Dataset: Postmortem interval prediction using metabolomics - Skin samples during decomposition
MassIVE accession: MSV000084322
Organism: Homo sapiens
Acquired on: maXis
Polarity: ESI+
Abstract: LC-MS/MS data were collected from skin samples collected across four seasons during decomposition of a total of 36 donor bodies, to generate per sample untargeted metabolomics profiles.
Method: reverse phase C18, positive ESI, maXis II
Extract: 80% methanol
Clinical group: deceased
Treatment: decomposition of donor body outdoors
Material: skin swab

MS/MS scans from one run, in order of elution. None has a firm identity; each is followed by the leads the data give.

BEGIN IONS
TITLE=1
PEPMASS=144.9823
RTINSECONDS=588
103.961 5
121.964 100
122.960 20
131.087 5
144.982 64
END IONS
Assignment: Best ion formula, uncertain: C5H2N2NaS+. A better scan would help confirm this. Much of the strong signal is not assigned to this ion.

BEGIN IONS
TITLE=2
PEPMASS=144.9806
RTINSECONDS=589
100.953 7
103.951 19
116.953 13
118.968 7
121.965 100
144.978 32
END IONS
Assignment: Likely iron adduct ion: FeC3H7NO2+. A better scan would help confirm this.

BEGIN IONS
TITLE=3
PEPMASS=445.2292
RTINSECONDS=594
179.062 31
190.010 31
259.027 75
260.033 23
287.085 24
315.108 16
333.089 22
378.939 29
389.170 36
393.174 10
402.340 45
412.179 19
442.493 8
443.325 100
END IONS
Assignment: Best ion formula, uncertain: C20H39NaO7P+. A better scan would help confirm this.

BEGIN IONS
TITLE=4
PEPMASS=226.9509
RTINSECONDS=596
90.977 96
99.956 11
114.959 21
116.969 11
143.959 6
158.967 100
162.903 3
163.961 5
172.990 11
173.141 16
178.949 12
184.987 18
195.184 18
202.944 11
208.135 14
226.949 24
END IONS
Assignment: Likely inorganic or metal-containing ion.

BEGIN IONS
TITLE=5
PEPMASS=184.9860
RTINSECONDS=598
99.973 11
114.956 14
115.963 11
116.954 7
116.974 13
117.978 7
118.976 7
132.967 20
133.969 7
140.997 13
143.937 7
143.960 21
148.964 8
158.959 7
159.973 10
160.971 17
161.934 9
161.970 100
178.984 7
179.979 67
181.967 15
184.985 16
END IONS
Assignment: Likely inorganic or metal-containing ion. A better scan would help confirm this.

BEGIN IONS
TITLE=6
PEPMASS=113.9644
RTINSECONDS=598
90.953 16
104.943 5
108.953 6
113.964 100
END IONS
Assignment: Likely inorganic or metal-containing ion.

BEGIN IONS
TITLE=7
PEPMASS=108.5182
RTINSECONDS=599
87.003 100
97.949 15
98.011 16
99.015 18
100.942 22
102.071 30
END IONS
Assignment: Likely inorganic or metal-containing ion. A better scan would help confirm this.

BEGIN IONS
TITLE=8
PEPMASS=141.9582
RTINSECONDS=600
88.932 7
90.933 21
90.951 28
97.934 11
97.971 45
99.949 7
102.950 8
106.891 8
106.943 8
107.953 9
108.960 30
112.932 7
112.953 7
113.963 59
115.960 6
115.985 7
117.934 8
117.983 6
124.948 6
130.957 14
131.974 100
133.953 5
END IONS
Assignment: Likely inorganic or metal-containing ion. A better scan would help confirm this.

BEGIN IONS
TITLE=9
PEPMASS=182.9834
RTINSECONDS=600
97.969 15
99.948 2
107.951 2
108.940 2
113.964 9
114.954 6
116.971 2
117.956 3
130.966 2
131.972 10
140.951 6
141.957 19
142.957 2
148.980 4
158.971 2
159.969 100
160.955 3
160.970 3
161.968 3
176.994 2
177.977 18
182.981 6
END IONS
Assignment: Likely inorganic or metal-containing ion.

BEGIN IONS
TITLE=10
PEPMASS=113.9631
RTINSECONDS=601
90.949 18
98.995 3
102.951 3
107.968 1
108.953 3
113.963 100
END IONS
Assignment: Likely iron adduct ion: FeC2H4NO+. A better scan would help confirm this.
